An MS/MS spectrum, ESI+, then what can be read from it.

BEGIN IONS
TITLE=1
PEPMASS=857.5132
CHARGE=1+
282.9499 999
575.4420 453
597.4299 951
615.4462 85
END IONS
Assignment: The ion is C43H79NaO13P+. This scan alone may not settle the call. Eluted at 15.2 min.
Peak assignments: m/z 597.4299 C34H62O6P+

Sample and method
Sample origin: Homo sapiens
Mass spectrometer: LTQ Velos ETD
Material: blood plasma
Clinical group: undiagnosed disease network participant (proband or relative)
Method: LC-MS/MS lipidomics, positive mode
Dataset: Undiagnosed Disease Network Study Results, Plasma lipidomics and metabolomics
